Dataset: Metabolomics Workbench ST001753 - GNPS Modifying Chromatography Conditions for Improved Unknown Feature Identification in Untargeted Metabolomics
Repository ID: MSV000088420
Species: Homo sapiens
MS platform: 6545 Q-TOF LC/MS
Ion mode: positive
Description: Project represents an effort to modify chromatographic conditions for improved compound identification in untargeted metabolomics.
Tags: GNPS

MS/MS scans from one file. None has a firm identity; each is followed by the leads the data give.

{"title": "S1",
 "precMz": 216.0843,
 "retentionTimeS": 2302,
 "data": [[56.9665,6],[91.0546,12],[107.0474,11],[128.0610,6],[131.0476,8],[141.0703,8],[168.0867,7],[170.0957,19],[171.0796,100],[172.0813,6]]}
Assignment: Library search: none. No confident formula. By mass alone: 170.0957 C12H12N+, 141.0703 C11H9+, 91.0546 C7H7+.

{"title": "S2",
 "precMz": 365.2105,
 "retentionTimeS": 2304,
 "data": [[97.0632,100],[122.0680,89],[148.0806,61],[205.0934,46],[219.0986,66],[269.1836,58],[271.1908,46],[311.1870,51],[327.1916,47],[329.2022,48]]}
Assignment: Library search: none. No confident formula.

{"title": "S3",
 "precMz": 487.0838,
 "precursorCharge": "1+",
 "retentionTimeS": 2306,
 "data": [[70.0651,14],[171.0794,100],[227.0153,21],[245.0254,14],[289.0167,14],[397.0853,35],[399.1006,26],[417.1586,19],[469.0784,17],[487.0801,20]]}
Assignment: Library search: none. No confident formula. By mass alone: 70.0651 C4H8N+.

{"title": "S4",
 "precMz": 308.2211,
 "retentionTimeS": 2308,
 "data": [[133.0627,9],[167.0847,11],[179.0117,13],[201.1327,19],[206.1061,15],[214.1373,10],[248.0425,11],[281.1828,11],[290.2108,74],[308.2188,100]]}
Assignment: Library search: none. Candidate ion formulas, none certain: C18H30NO3+ (23% of fragment height). The first would be C18H29NO3 as [M+H]+. Under C18H30NO3+: peaks explained: 290.2108 C18H28NO2+, 167.0847 C13H11+. Losses from the precursor: H2O to 290.2108.

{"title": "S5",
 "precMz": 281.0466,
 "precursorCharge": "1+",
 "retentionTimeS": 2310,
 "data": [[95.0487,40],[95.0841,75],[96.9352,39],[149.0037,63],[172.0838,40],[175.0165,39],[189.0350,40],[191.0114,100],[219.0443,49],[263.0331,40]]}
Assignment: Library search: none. No confident formula.

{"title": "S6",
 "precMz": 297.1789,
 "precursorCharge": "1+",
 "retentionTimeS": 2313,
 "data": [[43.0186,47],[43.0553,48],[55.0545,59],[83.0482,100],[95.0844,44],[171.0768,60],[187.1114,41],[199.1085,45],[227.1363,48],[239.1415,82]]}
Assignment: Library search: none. No confident formula. By mass alone: 55.0545 C4H7+, 43.0186 C2H3O+.

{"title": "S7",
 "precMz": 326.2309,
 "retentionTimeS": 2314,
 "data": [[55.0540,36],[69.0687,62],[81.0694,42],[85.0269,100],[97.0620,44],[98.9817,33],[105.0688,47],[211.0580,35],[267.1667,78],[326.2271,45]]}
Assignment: Best ion formula, uncertain: C18H32NO4+. Much of the strong signal is not assigned to this ion.

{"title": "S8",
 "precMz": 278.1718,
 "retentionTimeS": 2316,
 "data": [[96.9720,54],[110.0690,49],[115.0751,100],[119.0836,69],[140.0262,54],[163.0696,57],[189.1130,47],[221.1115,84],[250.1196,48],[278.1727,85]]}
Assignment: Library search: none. No confident formula.
